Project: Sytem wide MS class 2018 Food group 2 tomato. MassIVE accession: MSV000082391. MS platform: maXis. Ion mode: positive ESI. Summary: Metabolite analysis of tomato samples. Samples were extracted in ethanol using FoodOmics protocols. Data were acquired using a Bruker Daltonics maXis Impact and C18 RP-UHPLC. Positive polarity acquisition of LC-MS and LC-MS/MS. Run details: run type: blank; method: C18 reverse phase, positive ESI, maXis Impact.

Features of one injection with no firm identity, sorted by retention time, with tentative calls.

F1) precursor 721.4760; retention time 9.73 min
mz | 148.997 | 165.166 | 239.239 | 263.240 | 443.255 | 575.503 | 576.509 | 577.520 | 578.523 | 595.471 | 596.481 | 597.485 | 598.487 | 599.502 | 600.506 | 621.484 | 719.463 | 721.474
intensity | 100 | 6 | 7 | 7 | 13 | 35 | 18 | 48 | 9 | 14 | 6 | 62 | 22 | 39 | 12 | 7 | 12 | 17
Best ion formula, uncertain: C39H71NaO8P+.
Peak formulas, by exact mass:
148.997 C2H7NaO4P+
597.485 C37H66NaO4+
599.502 C37H68NaO4+
721.474 C39H71NaO8P+ precursor
Ranked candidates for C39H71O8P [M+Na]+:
CCC=CCC=CCC=CCCCCCCCC(=O)OC(COC(=O)CCCCCCCCCCCCCCC)COP(=O)(O)OCC (0.25)
CCCC=CCC=CCCCCCCCC(=O)OC(COC(=O)CCCCCCCC=CCCCCCCCC)COP(=O)(O)OCC (0.10)
CCCCC=CCCCCCCCC(=O)OCC(COP(=O)(O)OCC)OC(=O)CCCCCCCCCC=CCC=CCCCCC (0.08)
CCCC=CCCCCCCCC(=O)OCC(COP(=O)(O)OCC)OC(=O)CCCCCCCCCC=CCC=CCCCCCC (0.03)
other (0.54)

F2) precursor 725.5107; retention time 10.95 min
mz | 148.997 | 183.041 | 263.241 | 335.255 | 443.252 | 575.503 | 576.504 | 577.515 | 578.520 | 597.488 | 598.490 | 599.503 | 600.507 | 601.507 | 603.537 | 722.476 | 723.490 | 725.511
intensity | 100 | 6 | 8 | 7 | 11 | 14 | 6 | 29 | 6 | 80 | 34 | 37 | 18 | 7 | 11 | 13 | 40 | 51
C39H75NaO8P+; most likely C39H75O8P as [M+Na]+. No structure assigned. Class: Glycerophospholipids.
Peak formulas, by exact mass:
148.997 C2H7NaO4P+
335.255 C19H36NaO3+
443.252 C21H41NaO6P+
599.503 C37H68NaO4+
603.537 C37H72NaO4+
725.511 C39H75NaO8P+ precursor
Ranked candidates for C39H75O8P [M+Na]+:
1-palmitoyl-2-oleoyl-glycero-3-phosphoethanol, CCCCCCCCC=CCCCCCCCC(=O)OC(COC(=O)CCCCCCCCCCCCCCC)COP(=O)(O)OCC (0.30)
CCCCCCCCC=CCCCCCCCC(=O)OCC(COP(=O)(O)OCC)OC(=O)CCCCCCCCCCCCCCC (0.11)
other (0.59)

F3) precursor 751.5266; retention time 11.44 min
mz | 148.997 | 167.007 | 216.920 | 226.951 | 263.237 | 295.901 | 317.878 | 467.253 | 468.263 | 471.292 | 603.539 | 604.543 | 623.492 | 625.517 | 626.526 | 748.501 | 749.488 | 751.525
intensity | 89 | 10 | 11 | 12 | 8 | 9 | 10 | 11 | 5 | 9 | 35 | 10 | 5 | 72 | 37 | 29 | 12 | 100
C41H77NaO8P+; most likely C41H77O8P as [M+Na]+. No structure assigned. Class: Glycerophospholipids.
Peak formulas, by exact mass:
148.997 C2H7NaO4P+
167.007 C2H9NaO5P+
263.237 C18H31O+
467.253 C23H41NaO6P+
603.539 C39H71O4+
626.526 C39H71NaO4+•
751.525 C41H77NaO8P+ precursor
Ranked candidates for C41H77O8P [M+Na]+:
CCCCCCCCC=CCCCCCCCC(=O)OCC(COP(=O)(O)OCC)OC(=O)CCCCCCCC=CCCCCCCCC (0.30)
CCCCCCCCC=CCCCCCCCC(=O)OCC(COP(=O)(OC)OC)OC(=O)CCCCCCCC=CCCCCCCCC (0.07)
other (0.63)

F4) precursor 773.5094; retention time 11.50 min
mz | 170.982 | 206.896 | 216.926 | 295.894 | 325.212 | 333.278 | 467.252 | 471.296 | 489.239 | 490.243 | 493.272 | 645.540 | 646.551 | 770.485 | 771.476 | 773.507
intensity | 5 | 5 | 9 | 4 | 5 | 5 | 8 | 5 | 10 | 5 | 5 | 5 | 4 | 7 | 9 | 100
Tentatively the lipid PA 40:5 (C43H75O8P, [M+Na]+).

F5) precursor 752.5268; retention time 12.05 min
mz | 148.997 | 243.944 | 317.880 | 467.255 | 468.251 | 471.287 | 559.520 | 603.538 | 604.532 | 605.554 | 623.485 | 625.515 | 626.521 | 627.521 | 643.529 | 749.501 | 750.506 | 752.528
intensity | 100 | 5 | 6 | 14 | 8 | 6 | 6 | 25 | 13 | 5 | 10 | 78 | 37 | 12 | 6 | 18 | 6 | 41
[M+Na]+ of C41H77O8P; a weak lead is CCCCCCC=CCC=CCCCCCCCCCC(=O)OC(COC(=O)CCCCCCCCCCCCCC)COP(=O)(O)OCC or something close to it. What was isolated is the M+1 isotope of that ion.
